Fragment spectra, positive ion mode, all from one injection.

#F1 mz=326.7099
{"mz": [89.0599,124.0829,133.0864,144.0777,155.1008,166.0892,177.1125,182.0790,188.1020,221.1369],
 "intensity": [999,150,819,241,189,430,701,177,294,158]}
Small ions: 89.0599 C4H9O2+. RT 3.1 min.

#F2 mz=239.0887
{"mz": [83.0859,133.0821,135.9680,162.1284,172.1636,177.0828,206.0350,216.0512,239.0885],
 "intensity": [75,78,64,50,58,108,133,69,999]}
Composition C10H16NaO5+; not identified further. Another ion of the same compound would help confirm this. RT 2.9 min.

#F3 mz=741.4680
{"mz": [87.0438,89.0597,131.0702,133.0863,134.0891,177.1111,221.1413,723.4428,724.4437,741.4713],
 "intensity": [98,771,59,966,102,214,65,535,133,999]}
Small ions: 133.0863 C6H13O3+, 89.0597 C4H9O2+, 87.0438 C4H7O2+. RT 3.3 min.

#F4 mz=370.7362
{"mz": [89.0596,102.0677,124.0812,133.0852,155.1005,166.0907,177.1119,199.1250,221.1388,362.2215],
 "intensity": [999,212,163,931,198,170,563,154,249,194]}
Small ions: 89.0596 C4H9O2+. RT 3.2 min.

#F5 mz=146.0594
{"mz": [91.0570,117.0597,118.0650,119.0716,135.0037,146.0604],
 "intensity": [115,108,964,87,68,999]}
Tentative composition C9H8NO+. This scan alone may not settle the call. RT 3.1 min.
Peaks:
- m/z 118.0650 C8H8N+
- m/z 146.0604 C9H8NO+ precursor

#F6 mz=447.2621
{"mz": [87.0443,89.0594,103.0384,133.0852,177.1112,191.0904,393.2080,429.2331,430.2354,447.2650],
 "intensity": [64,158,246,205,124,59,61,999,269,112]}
Small ions: 103.0384 C4H7O3+, 89.0594 C4H9O2+, 87.0443 C4H7O2+. RT 2.8 min.

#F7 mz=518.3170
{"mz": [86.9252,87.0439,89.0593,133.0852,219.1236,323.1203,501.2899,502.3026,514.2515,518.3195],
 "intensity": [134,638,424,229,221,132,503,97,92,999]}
Tentative composition C22H48NO12+. This scan alone may not settle the call. RT 3.2 min.
Ranked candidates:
- 0.10 NOCCOCCOCCOCCOCCOCCOCCOCCOCCOCCOCCO as [M+H]+
- 0.04 CC(=O)OCCOCCOCCOCCOCCOCCOCCOCCOCCOCCO as [M+NH4]+ (in silico)
- 0.86 not listed
Peaks:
- m/z 87.0439 C4H7O2+
- m/z 89.0593 C4H9O2+
- m/z 133.0852 C6H13O3+
- m/z 219.1236 C10H19O5+
- m/z 501.2899 C22H45O12+
- m/z 518.3195 C22H48NO12+ precursor

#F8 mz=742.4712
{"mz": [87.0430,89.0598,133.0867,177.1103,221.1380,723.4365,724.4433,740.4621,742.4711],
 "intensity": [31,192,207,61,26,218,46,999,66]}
Small ions: 133.0867 C6H13O3+, 89.0598 C4H9O2+. RT 3.3 min.

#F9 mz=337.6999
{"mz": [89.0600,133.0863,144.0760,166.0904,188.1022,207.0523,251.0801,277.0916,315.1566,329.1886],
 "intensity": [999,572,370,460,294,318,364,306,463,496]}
Small ions: 133.0863 C6H13O3+, 89.0600 C4H9O2+. RT 3.1 min.

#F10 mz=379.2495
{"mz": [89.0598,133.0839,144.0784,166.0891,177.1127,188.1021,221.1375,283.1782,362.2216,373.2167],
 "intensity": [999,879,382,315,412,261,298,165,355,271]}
Tentative composition C22H35O5+. This scan alone may not settle the call. RT 3.3 min.

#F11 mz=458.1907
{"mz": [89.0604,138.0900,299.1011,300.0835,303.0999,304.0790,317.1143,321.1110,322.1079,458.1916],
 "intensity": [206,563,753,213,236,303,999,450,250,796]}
Tentative composition C23H28N3O7+. This scan alone may not settle the call. RT 3.1 min.
Peaks:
- m/z 89.0604 C4H9O2+
- m/z 299.1011 C16H15N2O4+
- m/z 300.0835 C11H14N3O7+
- m/z 303.0999 C20H15O3+
- m/z 317.1143 C16H17N2O5+
- m/z 321.1110 C20H17O4+
- m/z 322.1079 C19H16NO4+
- m/z 458.1916 C23H28N3O7+ precursor

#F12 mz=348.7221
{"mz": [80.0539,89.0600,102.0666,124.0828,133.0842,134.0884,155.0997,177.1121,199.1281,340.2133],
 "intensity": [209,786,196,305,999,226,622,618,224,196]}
Small ions: 89.0600 C4H9O2+. RT 3.2 min.

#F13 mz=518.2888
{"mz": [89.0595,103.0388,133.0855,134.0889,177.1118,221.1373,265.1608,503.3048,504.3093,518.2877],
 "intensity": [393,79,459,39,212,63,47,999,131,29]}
Small ions: 103.0388 C4H7O3+, 89.0595 C4H9O2+. RT 3.0 min.

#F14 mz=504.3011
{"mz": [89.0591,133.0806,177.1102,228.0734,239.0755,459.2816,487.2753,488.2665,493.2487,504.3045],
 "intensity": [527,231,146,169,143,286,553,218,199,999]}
Neutral losses: NH3 to 487.2753. Small ions: 89.0591 C4H9O2+. RT 3.1 min.

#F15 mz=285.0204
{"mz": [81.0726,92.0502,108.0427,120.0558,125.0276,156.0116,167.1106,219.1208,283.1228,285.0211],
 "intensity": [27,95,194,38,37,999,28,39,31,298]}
Tentatively Sulfachloropyridazine, Nc1ccc(S(=O)(=O)Nc2ccc(Cl)nn2)cc1 (C10H9ClN4O2S, [M+H]+). Class: Benzene and substituted derivatives. This scan alone may not settle the call. RT 2.9 min.
Ranked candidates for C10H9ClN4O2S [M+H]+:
- 0.54 Sulfachloropyridazine, Nc1ccc(S(=O)(=O)Nc2ccc(Cl)nn2)cc1
- 0.26 Sulfaclozine, Nc1ccc(S(=O)(=O)Nc2cncc(Cl)n2)cc1
- 0.20 not listed
Peaks:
- m/z 92.0502 C6H6N+
- m/z 108.0427 C4H4N4+•
- m/z 156.0116 C6H6NO2S+
- m/z 285.0211 C10H10ClN4O2S+ precursor

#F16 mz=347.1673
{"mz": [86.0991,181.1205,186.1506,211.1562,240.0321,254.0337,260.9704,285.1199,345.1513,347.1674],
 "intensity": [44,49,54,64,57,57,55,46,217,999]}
Tentative composition C14H28NaO8+. Another ion of the same compound would help confirm this. RT 2.8 min.

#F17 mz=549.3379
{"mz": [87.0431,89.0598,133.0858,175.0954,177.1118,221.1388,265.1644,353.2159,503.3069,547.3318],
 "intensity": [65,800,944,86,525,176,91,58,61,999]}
Small ions: 89.0598 C4H9O2+, 87.0431 C4H7O2+. RT 3.0 min.

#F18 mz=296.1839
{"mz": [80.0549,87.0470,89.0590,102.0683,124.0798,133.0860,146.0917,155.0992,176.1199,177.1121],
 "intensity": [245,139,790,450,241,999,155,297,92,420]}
Tentative formulas, best first: C16H26NO4+ (score 0.21, explains 42%). Small ions: 146.0917 C5H12N3O2+, 133.0860 C6H13O3+, 89.0590 C4H9O2+. RT 3.0 min.

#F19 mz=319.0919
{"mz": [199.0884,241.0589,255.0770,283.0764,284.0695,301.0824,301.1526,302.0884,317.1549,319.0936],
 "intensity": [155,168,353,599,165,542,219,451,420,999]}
Tentative composition C15H15N2O6+. This scan alone may not settle the call. RT 3.1 min.

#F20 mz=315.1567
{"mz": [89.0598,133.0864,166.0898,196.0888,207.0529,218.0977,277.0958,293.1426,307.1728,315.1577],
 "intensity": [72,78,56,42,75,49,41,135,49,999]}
Tentative composition C19H23O4+. This scan alone may not settle the call. RT 3.1 min.

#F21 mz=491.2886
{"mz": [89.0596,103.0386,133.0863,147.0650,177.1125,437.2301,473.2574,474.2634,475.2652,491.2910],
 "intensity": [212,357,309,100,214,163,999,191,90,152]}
Tentative composition C28H44O5P+. This spectrum alone may not be enough to confirm it. RT 2.9 min.

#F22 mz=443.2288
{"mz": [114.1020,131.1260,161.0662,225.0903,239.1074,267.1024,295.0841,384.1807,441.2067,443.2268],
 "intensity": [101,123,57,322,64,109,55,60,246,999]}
Tentative composition C23H31N4O5+. This scan alone may not settle the call. RT 3.2 min.
Peaks:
- m/z 114.1020 C5H12N3+
- m/z 161.0662 C4H9N4O3+
- m/z 225.0903 C15H13O2+
- m/z 239.1074 C16H15O2+
- m/z 267.1024 C17H15O3+
- m/z 295.0841 C17H13NO4+•
- m/z 384.1807 C22H26NO5+
- m/z 443.2268 C23H31N4O5+ precursor

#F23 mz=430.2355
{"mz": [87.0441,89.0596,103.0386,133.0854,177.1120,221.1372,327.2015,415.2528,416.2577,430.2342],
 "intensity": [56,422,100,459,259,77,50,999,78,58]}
Small ions: 103.0386 C4H7O3+, 89.0596 C4H9O2+, 87.0441 C4H7O2+. RT 2.8 min.

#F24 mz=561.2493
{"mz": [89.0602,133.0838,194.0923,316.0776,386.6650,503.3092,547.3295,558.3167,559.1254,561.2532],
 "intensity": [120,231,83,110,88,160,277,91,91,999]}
Small ions: 89.0602 C4H9O2+. RT 3.0 min.

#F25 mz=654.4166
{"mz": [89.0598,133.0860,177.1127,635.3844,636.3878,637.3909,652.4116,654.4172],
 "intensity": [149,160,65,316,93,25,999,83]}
Tentatively HO-PEG14-OH, OCCOCCOCCOCCOCCOCCOCCOCCOCCOCCOCCOCCOCCOCCO (C28H58O15, [M+NH4]+). What was isolated is the M+2 isotope of that ion. RT 3.1 min.

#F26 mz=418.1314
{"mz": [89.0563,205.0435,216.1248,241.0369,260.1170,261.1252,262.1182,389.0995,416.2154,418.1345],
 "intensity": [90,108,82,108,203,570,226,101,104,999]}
No confident match or formula. RT 2.8 min.

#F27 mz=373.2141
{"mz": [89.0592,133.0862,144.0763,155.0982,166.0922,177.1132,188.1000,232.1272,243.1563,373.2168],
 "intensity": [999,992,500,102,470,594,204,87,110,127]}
Probably not a sample metabolite as such: magnesium adduct ion, MgC11H33N4O8+. RT 3.2 min.

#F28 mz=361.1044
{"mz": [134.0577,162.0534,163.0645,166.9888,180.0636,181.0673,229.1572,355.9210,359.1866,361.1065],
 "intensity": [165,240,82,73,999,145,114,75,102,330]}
Tentative composition C17H17N2O7+. This scan alone may not settle the call. RT 3.1 min.

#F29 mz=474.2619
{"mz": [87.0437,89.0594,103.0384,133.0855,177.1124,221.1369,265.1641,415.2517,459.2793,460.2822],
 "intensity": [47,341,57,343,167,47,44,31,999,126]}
Small ions: 103.0384 C4H7O3+, 89.0594 C4H9O2+. RT 2.9 min.

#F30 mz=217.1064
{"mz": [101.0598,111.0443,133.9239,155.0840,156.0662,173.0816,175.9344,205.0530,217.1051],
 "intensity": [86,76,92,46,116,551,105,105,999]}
Composition C10H17O5+; not identified further. This scan alone may not settle the call. RT 2.9 min.

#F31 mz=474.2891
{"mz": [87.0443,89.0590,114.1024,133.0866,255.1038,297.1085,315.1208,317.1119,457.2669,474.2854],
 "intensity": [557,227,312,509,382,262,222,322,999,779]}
Tentative composition C20H44NO11+. This scan alone may not settle the call. RT 3.1 min.

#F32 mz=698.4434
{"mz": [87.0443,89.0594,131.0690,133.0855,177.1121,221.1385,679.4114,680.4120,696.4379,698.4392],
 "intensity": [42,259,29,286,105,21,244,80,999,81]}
Tentatively HO-PEG15-OH, OCCOCCOCCOCCOCCOCCOCCOCCOCCOCCOCCOCCOCCOCCOCCO (C30H62O16, [M+NH4]+). What was isolated is the M+2 isotope of that ion. RT 3.2 min.

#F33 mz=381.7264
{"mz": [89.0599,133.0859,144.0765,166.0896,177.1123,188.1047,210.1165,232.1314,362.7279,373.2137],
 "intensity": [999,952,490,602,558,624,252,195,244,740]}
Small ions: 133.0859 C6H13O3+, 89.0599 C4H9O2+. RT 3.2 min.

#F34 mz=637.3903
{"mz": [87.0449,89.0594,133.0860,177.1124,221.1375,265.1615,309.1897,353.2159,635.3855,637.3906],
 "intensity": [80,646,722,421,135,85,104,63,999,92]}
[M+H]+ of C28H58O15; a weak lead is HO-PEG14-OH, OCCOCCOCCOCCOCCOCCOCCOCCOCCOCCOCCOCCOCCOCCO or something close to it. What was isolated is the M+2 isotope of that ion. RT 3.1 min.

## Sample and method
Organism: Homo sapiens
MS platform: maXis impact HD
This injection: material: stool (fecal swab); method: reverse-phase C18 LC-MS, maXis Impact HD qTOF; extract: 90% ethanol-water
Dataset: American Gut Phase 1 - Metabolomics
Keywords: human, stool, fecal, metabolome
